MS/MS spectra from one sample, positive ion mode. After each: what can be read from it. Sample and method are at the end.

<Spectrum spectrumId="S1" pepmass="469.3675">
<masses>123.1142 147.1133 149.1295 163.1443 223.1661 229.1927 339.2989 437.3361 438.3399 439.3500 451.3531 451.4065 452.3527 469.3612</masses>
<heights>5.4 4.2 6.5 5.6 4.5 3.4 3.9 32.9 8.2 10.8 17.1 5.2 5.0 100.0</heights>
<assignment>"" "" "" "" "C14H23O2+" "C17H25+" "" "C30H45O2+ loss of CH4O" "" "" "C31H47O2+ loss of H2O" "" "" "C31H49O3+ (precursor)"</assignment>
</Spectrum>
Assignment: Tentative composition C31H49O3+. tR 993 s.

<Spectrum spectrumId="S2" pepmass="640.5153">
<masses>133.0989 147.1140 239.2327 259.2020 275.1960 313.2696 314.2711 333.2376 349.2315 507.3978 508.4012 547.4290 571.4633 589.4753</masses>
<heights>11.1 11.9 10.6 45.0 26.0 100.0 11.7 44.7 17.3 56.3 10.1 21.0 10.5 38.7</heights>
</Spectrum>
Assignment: Tentative composition C37H70NO7+. Another ion of the same compound would help confirm this. tR 981 s.

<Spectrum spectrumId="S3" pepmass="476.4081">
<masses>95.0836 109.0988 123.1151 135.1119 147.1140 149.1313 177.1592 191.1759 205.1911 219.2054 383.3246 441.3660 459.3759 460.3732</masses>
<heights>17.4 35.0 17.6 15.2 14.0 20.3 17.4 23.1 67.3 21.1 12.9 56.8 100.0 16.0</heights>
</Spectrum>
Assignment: Tentative composition C30H54NO3+. Another ion of the same compound would help confirm this. tR 963 s.

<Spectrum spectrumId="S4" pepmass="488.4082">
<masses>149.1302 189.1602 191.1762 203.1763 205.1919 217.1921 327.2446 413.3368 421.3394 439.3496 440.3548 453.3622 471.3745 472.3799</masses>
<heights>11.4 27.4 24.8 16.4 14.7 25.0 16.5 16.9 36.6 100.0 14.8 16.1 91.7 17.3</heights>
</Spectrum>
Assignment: Composition C31H54NO3+; not identified further. This scan alone may not settle the call. Much of the strong signal is not assigned to this ion. tR 968 s.

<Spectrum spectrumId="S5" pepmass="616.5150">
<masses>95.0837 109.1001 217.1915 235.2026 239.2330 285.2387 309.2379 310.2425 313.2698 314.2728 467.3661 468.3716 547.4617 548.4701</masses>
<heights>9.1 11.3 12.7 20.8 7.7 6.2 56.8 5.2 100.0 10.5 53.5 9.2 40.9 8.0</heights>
<assignment>"C7H11+" "C8H13+" "" "C16H27O+" "" "C17H33O3+" "" "" "C19H37O3+" "" "" "" "C31H63O7+ loss of C4H7N" "C34H62NO4+ loss of CH8O3"</assignment>
</Spectrum>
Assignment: Tentative composition C35H70NO7+. tR 996 s.

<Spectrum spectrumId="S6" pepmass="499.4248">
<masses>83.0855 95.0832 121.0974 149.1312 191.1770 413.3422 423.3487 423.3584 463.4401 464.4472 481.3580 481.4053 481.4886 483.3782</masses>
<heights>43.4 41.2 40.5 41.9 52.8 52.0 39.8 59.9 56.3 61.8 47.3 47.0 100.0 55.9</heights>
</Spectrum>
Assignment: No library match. Formula: undetermined. Fragments with one fitting formula: 83.0855 C6H11+. tR 958 s.

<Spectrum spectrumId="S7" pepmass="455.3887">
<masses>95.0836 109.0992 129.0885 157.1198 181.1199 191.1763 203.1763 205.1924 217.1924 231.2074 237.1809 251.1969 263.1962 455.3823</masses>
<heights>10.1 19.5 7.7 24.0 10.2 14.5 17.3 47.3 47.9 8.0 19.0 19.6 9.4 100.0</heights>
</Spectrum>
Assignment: Tentative composition C31H51O2+. This scan alone may not settle the call. Much of the strong signal is not assigned to this ion. tR 988 s.

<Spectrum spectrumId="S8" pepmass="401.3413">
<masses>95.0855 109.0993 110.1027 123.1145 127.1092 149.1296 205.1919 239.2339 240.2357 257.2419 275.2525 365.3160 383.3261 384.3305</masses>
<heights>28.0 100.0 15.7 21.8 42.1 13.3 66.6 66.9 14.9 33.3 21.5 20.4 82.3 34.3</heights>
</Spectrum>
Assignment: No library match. Formula candidates: C27H45O2+ 0.60. Under C27H45O2+: peaks explained: 383.3261 C27H43O+, 365.3160 C27H41+, 239.2339 C16H31O+, 109.0993 C8H13+, 95.0855 C7H11+. tR 968 s.

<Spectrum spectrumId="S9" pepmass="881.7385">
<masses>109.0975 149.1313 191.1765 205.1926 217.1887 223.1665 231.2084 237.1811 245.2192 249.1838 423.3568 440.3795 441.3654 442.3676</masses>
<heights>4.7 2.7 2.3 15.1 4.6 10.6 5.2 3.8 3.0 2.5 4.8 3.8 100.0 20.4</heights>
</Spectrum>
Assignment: Tentative composition C60H97O4+. This scan alone may not settle the call. Much of the strong signal is not assigned to this ion. tR 957 s.

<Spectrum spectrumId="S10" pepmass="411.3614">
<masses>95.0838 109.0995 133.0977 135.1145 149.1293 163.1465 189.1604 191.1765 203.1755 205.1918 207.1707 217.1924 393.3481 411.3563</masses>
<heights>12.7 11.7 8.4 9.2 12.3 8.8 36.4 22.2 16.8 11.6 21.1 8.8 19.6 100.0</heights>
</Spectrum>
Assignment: Ion C29H47O+, likely [M+H]+ of C29H46O; structure open. tR 993 s.

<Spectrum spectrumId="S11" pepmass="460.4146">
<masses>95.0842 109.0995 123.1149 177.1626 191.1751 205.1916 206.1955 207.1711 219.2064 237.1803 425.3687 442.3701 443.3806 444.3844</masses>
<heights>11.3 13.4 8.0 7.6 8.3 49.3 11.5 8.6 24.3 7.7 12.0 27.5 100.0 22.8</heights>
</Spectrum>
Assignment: Ion C30H54NO2+, likely [M+NH4]+ of C30H50O2; structure open. Much of the strong signal is not assigned to this ion. tR 971 s.

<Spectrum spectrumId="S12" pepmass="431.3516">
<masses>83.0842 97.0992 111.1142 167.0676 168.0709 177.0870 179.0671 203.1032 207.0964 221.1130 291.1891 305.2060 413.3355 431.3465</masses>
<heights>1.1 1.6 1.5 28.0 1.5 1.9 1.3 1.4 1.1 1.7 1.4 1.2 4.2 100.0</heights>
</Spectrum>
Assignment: Tentative composition C28H47O3+. This scan alone may not settle the call. tR 975 s.

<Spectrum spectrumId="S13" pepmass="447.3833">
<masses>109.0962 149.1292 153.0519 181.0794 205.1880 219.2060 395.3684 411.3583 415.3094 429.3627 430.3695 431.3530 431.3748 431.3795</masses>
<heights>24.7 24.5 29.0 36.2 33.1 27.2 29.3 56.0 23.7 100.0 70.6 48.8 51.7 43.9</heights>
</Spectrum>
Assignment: Composition C29H51O3+; not identified further. This scan alone may not settle the call. tR 958 s.

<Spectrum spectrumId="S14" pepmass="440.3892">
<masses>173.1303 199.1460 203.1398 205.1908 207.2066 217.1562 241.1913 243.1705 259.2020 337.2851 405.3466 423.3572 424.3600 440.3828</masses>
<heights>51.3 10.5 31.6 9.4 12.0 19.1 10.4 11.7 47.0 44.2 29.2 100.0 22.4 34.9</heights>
<assignment>"C13H17+" "C15H19+" "" "" "" "C15H21O+" "" "" "" "C25H37+" "C30H45+ loss of H2O + NH3" "C30H47O+ loss of NH3" "" "C30H50NO+ (precursor)"</assignment>
</Spectrum>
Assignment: Tentative composition C30H50NO+. tR 994 s.

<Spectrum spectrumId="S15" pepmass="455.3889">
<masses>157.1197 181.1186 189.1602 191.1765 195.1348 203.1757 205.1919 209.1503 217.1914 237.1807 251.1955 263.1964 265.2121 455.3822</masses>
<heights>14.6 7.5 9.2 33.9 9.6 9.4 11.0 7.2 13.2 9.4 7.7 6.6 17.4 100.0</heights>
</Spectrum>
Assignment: Tentative composition C31H51O2+. This scan alone may not settle the call. tR 963 s.

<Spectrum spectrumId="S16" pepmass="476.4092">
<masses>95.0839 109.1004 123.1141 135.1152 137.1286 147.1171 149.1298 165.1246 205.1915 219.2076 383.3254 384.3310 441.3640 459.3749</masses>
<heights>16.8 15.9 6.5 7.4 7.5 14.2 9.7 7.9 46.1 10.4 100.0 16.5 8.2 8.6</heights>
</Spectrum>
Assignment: Tentative composition C30H54NO3+. Much of the strong signal is not assigned to this ion. tR 984 s.

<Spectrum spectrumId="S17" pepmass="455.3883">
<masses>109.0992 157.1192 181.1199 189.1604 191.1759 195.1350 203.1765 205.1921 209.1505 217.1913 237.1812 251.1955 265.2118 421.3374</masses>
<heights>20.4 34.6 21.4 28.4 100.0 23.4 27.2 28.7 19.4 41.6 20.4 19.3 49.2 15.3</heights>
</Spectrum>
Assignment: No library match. Formula candidates: C26H51N2O4+ 0.11. tR 961 s.

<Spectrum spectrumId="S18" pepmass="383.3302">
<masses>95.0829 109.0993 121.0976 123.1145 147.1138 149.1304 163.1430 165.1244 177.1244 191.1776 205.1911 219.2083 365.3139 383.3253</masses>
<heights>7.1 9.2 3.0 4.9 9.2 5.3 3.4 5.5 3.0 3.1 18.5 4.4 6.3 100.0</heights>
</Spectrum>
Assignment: Ion C27H43O+, likely [M+H]+ of C27H42O; structure open. tR 972 s.

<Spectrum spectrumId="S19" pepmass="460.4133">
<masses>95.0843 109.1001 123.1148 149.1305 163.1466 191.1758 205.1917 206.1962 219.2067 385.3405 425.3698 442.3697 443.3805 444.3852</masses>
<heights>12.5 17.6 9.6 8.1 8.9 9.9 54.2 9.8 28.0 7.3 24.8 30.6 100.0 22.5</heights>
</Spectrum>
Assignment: Composition C30H54NO2+; not identified further. This scan alone may not settle the call. tR 961 s.

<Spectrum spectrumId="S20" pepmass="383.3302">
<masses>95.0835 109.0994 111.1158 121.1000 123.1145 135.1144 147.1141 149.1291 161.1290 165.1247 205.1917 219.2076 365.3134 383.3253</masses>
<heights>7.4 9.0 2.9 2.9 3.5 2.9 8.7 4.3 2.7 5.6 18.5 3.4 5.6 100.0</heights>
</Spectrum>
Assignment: Ion C27H43O+, likely [M+H]+ of C27H42O; structure open. tR 975 s.

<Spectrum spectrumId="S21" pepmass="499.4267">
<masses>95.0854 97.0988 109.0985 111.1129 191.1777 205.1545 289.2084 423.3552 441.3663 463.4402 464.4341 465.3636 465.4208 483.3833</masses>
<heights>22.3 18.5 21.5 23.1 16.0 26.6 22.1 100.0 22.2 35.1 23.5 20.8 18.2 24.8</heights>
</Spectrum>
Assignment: Tentative composition C32H55N2O2+. Another ion of the same compound would help confirm this. tR 987 s.

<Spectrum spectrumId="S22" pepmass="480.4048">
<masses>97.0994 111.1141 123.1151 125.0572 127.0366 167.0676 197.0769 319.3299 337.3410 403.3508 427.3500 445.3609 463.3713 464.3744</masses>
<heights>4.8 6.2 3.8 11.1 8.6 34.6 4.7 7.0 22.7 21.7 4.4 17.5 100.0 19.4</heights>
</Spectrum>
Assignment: Tentative composition C29H54NO4+. This scan alone may not settle the call. tR 966 s.

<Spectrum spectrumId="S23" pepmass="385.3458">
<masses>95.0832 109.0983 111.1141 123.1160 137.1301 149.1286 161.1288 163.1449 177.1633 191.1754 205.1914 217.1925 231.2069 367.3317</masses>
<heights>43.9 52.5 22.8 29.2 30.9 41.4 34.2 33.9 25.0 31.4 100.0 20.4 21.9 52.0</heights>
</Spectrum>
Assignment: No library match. Formula candidates: C25H46NaO+ 0.09. Losses from the precursor: H2O to 367.3317. tR 964 s.

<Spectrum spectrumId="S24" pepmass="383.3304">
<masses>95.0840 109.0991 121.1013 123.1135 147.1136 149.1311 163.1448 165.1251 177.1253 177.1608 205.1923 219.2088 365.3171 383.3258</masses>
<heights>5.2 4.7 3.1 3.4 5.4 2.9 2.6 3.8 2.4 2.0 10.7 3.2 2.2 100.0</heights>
<assignment>"C7H11+" "C8H13+" "" "" "" "" "" "C11H17O+" "C12H17O+" "" "" "C16H27+" "C27H41+ loss of H2O" "C27H43O+ (precursor)"</assignment>
</Spectrum>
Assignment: Ion C27H43O+, likely [M+H]+ of C27H42O; structure open. tR 991 s.
Chance of each structure for C27H42O [M+H]+: 0.10 CC1(C)CCC2(C)CCC3(C)C(=CCC4C5(C)CCC(=O)C5CCC43C)C2C1; 0.90 something else

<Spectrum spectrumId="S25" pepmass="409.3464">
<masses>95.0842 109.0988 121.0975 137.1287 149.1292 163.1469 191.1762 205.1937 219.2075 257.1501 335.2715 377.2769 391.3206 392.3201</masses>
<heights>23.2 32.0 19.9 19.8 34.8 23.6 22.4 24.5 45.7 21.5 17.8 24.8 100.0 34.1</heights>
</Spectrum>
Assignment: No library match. Formula: undetermined. Losses from the precursor: NH3 to 392.3201. tR 979 s.

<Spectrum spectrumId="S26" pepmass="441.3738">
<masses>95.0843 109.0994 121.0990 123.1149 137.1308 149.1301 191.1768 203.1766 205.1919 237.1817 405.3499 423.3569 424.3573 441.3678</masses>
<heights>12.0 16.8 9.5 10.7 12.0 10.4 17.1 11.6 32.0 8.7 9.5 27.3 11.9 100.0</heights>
<assignment>"C7H11+" "C8H13+" "" "C9H15+" "" "" "" "" "" "C15H25O2+" "C30H45+ loss of 2 H2O" "C30H47O+ loss of H2O" "" "C30H49O2+ (precursor)"</assignment>
</Spectrum>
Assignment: Composition C30H49O2+; not identified further. tR 992 s.

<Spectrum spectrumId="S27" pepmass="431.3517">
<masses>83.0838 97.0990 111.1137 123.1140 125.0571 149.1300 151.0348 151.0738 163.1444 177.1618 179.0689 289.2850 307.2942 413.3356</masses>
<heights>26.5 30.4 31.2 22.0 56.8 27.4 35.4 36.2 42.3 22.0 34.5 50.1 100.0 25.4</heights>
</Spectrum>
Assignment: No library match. Formula: undetermined. Fragments with one fitting formula: 83.0838 C6H11+. tR 962 s.

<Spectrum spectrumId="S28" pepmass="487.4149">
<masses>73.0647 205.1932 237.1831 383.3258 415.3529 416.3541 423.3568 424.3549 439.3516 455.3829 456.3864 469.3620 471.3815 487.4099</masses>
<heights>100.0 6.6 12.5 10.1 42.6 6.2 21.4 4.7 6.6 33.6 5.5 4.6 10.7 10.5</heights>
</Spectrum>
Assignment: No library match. Formula candidates: C27H55N2O5+ 0.55. If right, neutral C27H54N2O5, [M+H]+. Under C27H55N2O5+: assigned ions: 471.3815 C26H51N2O5+, 455.3829 C26H51N2O4+, 439.3516 C25H47N2O4+, 423.3568 C25H47N2O3+, 415.3529 C23H47N2O4+, 383.3258 C22H43N2O3+, 73.0647 C4H9O+. tR 992 s.

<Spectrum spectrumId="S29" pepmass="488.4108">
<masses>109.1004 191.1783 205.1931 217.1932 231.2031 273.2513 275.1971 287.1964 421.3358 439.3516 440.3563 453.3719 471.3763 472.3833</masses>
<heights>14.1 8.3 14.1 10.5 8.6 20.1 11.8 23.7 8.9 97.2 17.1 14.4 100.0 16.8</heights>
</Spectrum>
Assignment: Ion C31H54NO3+, likely [M+NH4]+ of C31H50O3; structure open. tR 988 s.

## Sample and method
Sample origin: Euphorbia platyclada
Instrument: Maxis II q-TOF
Preparation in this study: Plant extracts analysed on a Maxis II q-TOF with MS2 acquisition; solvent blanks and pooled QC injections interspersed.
Data set: Various plant parts
Tags: Euphorbia, LC-MS
